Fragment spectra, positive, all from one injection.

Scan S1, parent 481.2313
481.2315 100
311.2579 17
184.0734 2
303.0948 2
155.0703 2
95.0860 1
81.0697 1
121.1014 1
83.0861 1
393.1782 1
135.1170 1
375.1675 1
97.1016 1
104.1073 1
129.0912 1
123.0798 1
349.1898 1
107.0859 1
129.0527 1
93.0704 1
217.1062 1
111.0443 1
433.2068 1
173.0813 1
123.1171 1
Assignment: Ion formula C25H34N2NaO6+; adduct and structure open. Another ion of the same compound would help confirm this. Eluted at 340 s.

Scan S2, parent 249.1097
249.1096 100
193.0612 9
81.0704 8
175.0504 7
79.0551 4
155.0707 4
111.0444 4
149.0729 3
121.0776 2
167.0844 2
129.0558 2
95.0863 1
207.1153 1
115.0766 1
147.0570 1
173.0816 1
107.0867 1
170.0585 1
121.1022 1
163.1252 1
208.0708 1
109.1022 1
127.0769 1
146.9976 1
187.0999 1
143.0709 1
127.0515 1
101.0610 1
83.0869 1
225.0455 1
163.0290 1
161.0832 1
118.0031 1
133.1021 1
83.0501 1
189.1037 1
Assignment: Likely formula C12H18O4 ([M+Na]+, ion C12H18NaO4+). Estimated probability 0.89. Eluted at 317 s.
Peaks: 249.1096 = C12H18NaO4+ (precursor); 173.0816 = C8H13O4+ (C4H5Na lost); 143.0709 = C7H11O3+ (C5H7NaO lost); 129.0558 = C6H9O3+ (C6H9NaO lost); 127.0769 = C7H11O2+ (C5H7NaO2 lost); 121.1022 = C9H13+ (C3H5NaO4 lost); 115.0766 = C6H11O2+ (C6H7NaO2 lost); 111.0444 = C6H7O2+ (C6H11NaO2 lost); 109.1022 = C8H13+ (C4H5NaO4 lost); 107.0867 = C8H11+ (C4H7NaO4 lost); 101.0610 = C5H9O2+ (C7H9NaO2 lost); 95.0863 = C7H11+ (C5H7NaO4 lost); 83.0869 = C6H11+ (C6H7NaO4 lost); 83.0501 = C5H7O+ (C7H11NaO3 lost); 81.0704 = C6H9+ (C6H9NaO4 lost); 79.0551 = C6H7+ (C6H11NaO4 lost)

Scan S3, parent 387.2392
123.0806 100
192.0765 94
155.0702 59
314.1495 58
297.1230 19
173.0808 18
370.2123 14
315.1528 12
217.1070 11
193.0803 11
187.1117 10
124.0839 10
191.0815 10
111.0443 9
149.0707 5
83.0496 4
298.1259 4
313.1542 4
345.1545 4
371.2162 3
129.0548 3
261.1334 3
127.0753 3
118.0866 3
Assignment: Best ion formula, uncertain: C21H31N4O3+. Estimated probability 0.75. Eluted at 324 s.
Peaks: 370.2123 = C21H28N3O3+ (NH3 lost); 314.1495 = C17H20N3O3+ (C4H11N lost); 217.1070 = C11H13N4O+ (C10H18O2 lost); 192.0765 = C9H10N3O2+ (C12H21NO lost); 191.0815 = C10H11N2O2+ (C11H20N2O lost); 187.1117 = C13H15O+; 173.0808 = C9H9N4+; 149.0707 = C8H9N2O+; 123.0806 = C8H11O+; 111.0443 = C6H7O2+; 83.0496 = C5H7O+

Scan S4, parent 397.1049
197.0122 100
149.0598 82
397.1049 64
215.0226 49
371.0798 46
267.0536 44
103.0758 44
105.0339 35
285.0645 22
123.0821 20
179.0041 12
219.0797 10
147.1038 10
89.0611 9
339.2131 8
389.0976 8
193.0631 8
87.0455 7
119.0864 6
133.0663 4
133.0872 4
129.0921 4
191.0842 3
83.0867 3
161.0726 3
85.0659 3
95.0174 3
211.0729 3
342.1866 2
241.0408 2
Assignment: Best ion formula, uncertain: C20H22KO6+. Much of the strong signal is not assigned to this ion. Eluted at 341 s.

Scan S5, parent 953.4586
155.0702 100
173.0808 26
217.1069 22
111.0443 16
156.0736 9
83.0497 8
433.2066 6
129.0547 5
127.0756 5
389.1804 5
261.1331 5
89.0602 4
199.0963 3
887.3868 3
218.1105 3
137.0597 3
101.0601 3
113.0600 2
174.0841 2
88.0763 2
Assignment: Likely formula C22H36O11 ([2M+H]+, ion C44H73O22+). Another ion of the same compound would help confirm this. Estimated probability 0.70. Eluted at 330 s.
Peaks: 389.1804 = C18H29O9+; 261.1331 = C12H21O6+; 217.1069 = C10H17O5+; 173.0808 = C8H13O4+; 129.0547 = C6H9O3+; 127.0756 = C7H11O2+; 111.0443 = C6H7O2+; 83.0497 = C5H7O+

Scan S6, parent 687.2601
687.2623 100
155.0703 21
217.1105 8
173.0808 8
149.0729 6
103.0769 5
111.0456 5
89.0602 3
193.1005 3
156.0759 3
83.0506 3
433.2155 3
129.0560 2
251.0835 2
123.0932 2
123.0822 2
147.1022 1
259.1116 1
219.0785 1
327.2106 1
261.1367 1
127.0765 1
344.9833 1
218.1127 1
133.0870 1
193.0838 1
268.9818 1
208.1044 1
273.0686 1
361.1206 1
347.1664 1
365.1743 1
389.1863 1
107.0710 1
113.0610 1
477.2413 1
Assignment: Likely formula C30H48O15 ([M+K]+, ion C30H48KO15+). Likely class: Carboxylic acids and derivatives. Another ion of the same compound would help confirm this. Estimated probability 0.81. Eluted at 317 s.
Peaks: 687.2623 = C30H48KO15+ (precursor); 433.2155 = C19H38KO8+; 173.0808 = C8H13O4+; 149.0729 = C8H14K+; 147.1022 = C7H15O3+; 129.0560 = C6H9O3+; 123.0822 = C8H11O+; 111.0456 = C6H7O2+; 103.0769 = C5H11O2+; 89.0602 = C4H9O2+; 83.0506 = C5H7O+

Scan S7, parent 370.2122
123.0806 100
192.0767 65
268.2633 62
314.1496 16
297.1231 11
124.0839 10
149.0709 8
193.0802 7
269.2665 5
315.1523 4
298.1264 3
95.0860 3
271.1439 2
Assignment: Likely formula C21H27N3O3 ([M+H]+, ion C21H28N3O3+). Estimated probability 0.87. Eluted at 319 s.
Peaks: 314.1496 = C17H20N3O3+ (C4H8 lost); 297.1231 = C17H17N2O3+ (C4H11N lost); 192.0767 = C9H10N3O2+ (C12H18O lost); 149.0709 = C8H9N2O+; 123.0806 = C8H11O+

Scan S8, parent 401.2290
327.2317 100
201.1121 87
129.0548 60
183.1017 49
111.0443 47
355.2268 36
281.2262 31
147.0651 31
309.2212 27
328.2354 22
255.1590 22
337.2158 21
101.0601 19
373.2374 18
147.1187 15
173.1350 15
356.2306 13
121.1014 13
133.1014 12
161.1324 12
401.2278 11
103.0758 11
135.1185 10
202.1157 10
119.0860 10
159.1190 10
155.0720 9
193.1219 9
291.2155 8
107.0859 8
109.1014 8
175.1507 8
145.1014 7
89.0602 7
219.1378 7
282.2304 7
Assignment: Best ion formula, uncertain: C24H33O5+. A better scan would help confirm this. Estimated probability 0.87. Eluted at 320 s.
Structure candidates, most likely first: CC(C)C1=CC23CCC4C(C)(C(=O)O)CCCC4(C)C2CC1C1C(=O)OC(=O)C13 as [M+H]+ 8%; CC(C)C1=CC23CCC4C(C)(C(=O)O)CCCC4(C)C2CC1C(C(=O)O)C3C(=O)O as [M+H-H2O]+ 8%; not listed 84%
Peaks: 373.2374 = C23H33O4+ (CO lost); 355.2268 = C23H31O3+ (CH2O2 lost); 337.2158 = C23H29O2+ (CH2O2 + H2O lost); 327.2317 = C22H31O2+ (C2H2O3 lost); 309.2212 = C22H29O+ (C2H4O4 lost); 281.2262 = C21H29+ (C3H4O5 lost); 255.1590 = C14H23O4+ (C10H10O lost); 219.1378 = C14H19O2+ (C10H14O3 lost); 201.1121 = C10H17O4+; 193.1219 = C12H17O2+; 183.1017 = C10H15O3+; 161.1324 = C12H17+; 159.1190 = C12H15+; 147.1187 = C11H15+; 147.0651 = C6H11O4+; 145.1014 = C11H13+; 135.1185 = C10H15+; 129.0548 = C6H9O3+; 121.1014 = C9H13+; 119.0860 = C9H11+; 111.0443 = C6H7O2+; 109.1014 = C8H13+; 107.0859 = C8H11+; 103.0758 = C5H11O2+; 101.0601 = C5H9O2+

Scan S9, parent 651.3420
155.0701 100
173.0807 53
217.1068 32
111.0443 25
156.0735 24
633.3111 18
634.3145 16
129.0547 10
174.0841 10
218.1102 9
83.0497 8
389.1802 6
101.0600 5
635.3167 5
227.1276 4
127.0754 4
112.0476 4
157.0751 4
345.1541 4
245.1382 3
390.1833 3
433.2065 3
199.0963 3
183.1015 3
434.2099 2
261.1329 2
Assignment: Likely formula C30H48O14 ([M+NH4]+, ion C30H52NO14+). The selected precursor is its M+1 isotope peak. Estimated probability 0.76. Eluted at 319 s.

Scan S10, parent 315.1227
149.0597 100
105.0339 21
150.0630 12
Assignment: [M+H]+ of C18H18O5, probably Diethylene glycol dibenzoate, O=C(OCCOCCOC(=O)c1ccccc1)c1ccccc1. Estimated probability 0.84. Eluted at 342 s.
Structure candidates for C18H18O5 [M+H]+, most likely first: Diethylene glycol dibenzoate, O=C(OCCOCCOC(=O)c1ccccc1)c1ccccc1 84%; not listed 16%
Peaks: 149.0597 = C9H9O2+ (C9H10O3 lost); 105.0339 = C7H5O+ benzoyl

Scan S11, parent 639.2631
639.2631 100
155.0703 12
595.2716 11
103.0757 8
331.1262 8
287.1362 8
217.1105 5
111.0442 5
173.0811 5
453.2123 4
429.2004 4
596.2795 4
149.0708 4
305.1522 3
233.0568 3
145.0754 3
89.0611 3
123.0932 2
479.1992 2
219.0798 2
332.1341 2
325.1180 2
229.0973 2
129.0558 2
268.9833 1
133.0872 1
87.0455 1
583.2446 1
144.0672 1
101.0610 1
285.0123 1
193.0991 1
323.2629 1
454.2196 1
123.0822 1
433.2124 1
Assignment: Neutral losses: CO2 to 595.2716. Fragments with one fitting formula: 123.0932 C7H11N2+, 89.0611 C4H9O2+, 87.0455 C4H7O2+. Often a marker: 89.0611 (polyethylene glycol unit); isomers are possible. No formula scored well. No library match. Eluted at 318 s.

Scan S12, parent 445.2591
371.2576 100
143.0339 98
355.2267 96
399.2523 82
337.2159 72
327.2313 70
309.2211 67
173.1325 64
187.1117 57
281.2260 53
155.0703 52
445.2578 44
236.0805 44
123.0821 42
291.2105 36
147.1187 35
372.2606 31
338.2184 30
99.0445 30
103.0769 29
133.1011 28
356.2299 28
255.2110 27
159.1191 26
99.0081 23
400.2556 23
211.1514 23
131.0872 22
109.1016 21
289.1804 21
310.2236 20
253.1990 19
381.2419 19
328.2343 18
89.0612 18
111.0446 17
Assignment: Best ion formula, uncertain: C26H37O6+. Estimated probability 0.80. Eluted at 318 s.
Peaks: 445.2578 = C26H37O6+ (precursor); 399.2523 = C25H35O4+ (CH2O2 lost); 381.2419 = C25H33O3+ (CH2O2 + H2O lost); 371.2576 = C24H35O3+ (C2H2O3 lost); 355.2267 = C23H31O3+ (C3H6O3 lost); 337.2159 = C23H29O2+ (C3H8O4 lost); 327.2313 = C22H31O2+ (C4H6O4 lost); 309.2211 = C22H29O+ (C4H8O5 lost); 291.2105 = C22H27+ (C4H10O6 lost); 289.1804 = C18H25O3+ (C8H12O3 lost); 281.2260 = C21H29+ (C5H8O6 lost); 255.2110 = C19H27+ (C7H10O6 lost); 187.1117 = C13H15O+; 173.1325 = C13H17+; 147.1187 = C11H15+; 143.0339 = C6H7O4+; 131.0872 = C10H11+; 123.0821 = C8H11O+; 111.0446 = C6H7O2+; 109.1016 = C8H13+; 103.0769 = C5H11O2+; 99.0445 = C5H7O2+; 99.0081 = C4H3O3+

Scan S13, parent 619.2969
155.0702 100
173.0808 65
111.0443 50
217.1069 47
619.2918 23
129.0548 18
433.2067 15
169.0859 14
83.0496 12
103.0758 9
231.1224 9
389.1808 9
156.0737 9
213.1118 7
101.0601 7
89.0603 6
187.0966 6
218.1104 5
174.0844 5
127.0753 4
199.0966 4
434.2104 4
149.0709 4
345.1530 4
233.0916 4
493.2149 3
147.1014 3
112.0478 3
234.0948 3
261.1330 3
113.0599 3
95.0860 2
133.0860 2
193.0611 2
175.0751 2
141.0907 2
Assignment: Best ion formula, uncertain: C29H47O14+. Another ion of the same compound would help confirm this. Estimated probability 0.70. Eluted at 314 s.
Peaks: 619.2918 = C29H47O14+ (precursor); 433.2067 = C20H33O10+ (C9H14O4 lost); 389.1808 = C18H29O9+; 231.1224 = C11H19O5+; 217.1069 = C10H17O5+; 213.1118 = C11H17O4+; 199.0966 = C10H15O4+; 187.0966 = C9H15O4+; 173.0808 = C8H13O4+; 169.0859 = C9H13O3+; 129.0548 = C6H9O3+; 127.0753 = C7H11O2+; 111.0443 = C6H7O2+; 103.0758 = C5H11O2+; 101.0601 = C5H9O2+; 89.0603 = C4H9O2+; 83.0496 = C5H7O+

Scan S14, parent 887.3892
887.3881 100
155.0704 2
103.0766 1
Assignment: Likely formula C40H64O20 ([M+Na]+, ion C40H64NaO20+). Another ion of the same compound would help confirm this. Estimated probability 0.85. Eluted at 340 s.
Peaks: 887.3881 = C40H64NaO20+ (precursor); 103.0766 = C5H11O2+

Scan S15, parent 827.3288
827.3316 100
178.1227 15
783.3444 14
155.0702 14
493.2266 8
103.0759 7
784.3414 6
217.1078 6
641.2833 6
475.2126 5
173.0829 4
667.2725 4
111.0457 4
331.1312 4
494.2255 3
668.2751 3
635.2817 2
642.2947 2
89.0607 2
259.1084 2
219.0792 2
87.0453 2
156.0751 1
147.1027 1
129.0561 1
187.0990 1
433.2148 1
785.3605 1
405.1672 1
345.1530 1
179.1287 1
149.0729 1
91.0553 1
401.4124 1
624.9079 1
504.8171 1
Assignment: Neutral losses: CO2 to 783.3444. Fragments with one fitting formula: 89.0607 C4H9O2+, 87.0453 C4H7O2+. No formula scored well. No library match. Eluted at 318 s.

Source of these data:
Sample origin: Homo sapiens
MS platform: Q Exactive
Preparation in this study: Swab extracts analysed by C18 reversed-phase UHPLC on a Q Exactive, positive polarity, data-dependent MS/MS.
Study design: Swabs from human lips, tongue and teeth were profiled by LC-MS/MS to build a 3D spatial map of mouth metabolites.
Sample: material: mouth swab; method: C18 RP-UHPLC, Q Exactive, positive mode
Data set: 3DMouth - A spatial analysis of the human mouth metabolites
Tags: Human, Swab, Mouth, Teeth
